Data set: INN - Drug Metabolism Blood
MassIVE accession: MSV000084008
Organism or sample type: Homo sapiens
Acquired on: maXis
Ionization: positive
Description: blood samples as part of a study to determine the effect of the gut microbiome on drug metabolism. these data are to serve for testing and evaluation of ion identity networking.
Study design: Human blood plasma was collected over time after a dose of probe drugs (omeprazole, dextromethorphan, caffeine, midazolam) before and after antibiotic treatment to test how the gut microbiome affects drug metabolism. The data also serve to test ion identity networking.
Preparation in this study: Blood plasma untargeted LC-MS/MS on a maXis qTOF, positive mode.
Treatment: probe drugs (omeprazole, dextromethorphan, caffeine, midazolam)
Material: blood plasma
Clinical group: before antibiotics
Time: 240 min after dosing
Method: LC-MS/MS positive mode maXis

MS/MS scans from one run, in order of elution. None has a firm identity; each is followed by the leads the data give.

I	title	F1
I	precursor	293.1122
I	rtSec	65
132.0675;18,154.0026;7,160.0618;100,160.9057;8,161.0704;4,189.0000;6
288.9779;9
Formula candidates: C14H17N2O5+ (70% of fragment height).

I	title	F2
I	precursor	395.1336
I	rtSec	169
141.0187;13 <C6H5O4+>,158.8569;7,159.0328;7,160.1946;7,173.0757;7,173.0972;14 <C12H13O+>
174.1041;6,177.1080;6,191.0754;4,191.1062;100 <C12H15O2+>,192.1121;18,203.1060;4 <C13H15O2+ (C6H8O7 lost)>
205.0683;7 <C8H13O6+ (C11H10O3 lost)>,215.0887;5,219.1074;6,221.1111;6,224.0303;4,232.9882;5
254.1463;9,265.9625;6,273.0643;9,275.1385;4,276.9766;5,285.1153;11
285.9271;11,288.9852;5,303.1191;5 <C17H19O5+ (C2H4O4 lost)>,306.8700;8,316.1330;7,321.0277;7
330.8647;5,359.1098;7 <C19H19O7+ (2 H2O lost)>,377.1384;5,393.1498;7,393.3019;5,395.1331;9 <C19H23O9+ precursor>
The ion is C19H23O9+. A better scan would help confirm this. (p = 0.98).
Chance of each structure for C19H24O10 [M+H-H2O]+: CC(Cc1ccc(C(C)C(=O)OC2OC(C(=O)O)C(O)C(O)C2O)cc1)C(=O)O (0.15); something else (0.85)

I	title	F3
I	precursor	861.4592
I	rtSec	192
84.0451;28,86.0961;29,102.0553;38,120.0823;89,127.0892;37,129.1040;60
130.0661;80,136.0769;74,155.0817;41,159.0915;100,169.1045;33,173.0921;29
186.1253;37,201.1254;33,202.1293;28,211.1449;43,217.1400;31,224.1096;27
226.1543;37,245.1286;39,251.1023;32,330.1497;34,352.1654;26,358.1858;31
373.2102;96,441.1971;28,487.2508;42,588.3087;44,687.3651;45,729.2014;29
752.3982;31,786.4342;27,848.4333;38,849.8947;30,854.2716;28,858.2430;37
By mass alone: 129.1040 C6H13N2O+, 102.0553 C4H8NO2+, 86.0961 C5H12N+, 84.0451 C4H6NO+. Often a marker: 86.0961 (leucine or isoleucine immonium), 84.0451 (glutamate or glutamine fragment); isomers are possible.

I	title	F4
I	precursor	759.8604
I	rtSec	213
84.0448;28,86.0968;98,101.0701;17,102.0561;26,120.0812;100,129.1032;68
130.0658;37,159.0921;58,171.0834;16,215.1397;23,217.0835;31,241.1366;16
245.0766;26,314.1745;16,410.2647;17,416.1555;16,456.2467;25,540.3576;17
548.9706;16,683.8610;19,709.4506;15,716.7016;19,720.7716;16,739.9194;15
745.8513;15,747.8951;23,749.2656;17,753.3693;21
By mass alone: 102.0561 C4H8NO2+, 101.0701 C4H9N2O+, 86.0968 C5H12N+. Often a marker: 86.0968 (leucine or isoleucine immonium); isomers are possible.

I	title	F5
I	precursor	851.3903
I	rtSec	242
127.0776;5,130.0639;6,179.1015;7,201.1211;5,203.0632;6,207.1628;6
217.1047;11,269.1272;6,398.2629;6,412.2745;5,437.1957;100,438.2061;13
438.2613;6,458.1933;5,474.2576;6,527.7513;6,536.4965;7,540.1398;7
596.3217;7,610.3616;5,638.3082;6,641.3366;7,674.5696;5,678.2885;6
686.3386;5,697.3594;6,718.0621;6,721.2567;10 <C40H42NaO11+ (C8H18O lost)>,772.9169;6,782.3770;9
810.5994;6,825.9178;7,832.2155;12,833.9901;10,837.3851;13 <C47H58NaO12+ (CH2 lost)>,844.5118;9
Best ion formula, uncertain: C48H60NaO12+. A better scan would help confirm this. (p = 0.75).
Chance of each structure for C24H30O6 [2M+Na]+: Eplerenone, COC(=O)C1CC2=CC(=O)CCC2(C)C23OC2CC2(C)C(CCC24CCC(=O)O4)C13 (0.30); something else (0.70)

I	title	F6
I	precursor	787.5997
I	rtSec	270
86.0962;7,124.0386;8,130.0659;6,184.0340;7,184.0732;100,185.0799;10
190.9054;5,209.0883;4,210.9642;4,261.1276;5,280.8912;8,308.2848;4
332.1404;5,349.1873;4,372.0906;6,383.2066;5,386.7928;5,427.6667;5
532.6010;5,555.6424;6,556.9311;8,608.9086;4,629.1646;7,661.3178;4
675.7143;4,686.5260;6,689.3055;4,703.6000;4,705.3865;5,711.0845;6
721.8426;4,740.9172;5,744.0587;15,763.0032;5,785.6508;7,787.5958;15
Best ion formula, uncertain: C44H85NO8P+. What was isolated is the M+1 isotope of that ion. (p = 0.68)

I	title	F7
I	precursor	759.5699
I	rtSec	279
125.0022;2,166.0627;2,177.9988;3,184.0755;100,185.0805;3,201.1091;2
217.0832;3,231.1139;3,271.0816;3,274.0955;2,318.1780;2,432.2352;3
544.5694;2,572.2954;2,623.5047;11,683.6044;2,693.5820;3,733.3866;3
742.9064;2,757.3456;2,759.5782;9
A weak lead: PC 34:2, C42H80NO8P, [M+H]+. What was isolated is the M+1 isotope of that ion. (p = 0.56)

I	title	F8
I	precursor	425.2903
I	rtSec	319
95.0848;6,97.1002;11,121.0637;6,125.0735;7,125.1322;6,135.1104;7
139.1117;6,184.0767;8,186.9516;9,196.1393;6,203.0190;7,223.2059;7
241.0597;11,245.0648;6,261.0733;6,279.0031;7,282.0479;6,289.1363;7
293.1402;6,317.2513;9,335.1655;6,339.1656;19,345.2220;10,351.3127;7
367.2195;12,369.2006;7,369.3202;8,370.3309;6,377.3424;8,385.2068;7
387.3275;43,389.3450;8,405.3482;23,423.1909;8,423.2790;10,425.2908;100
By mass alone: 125.1322 C9H17+, 97.1002 C7H13+.
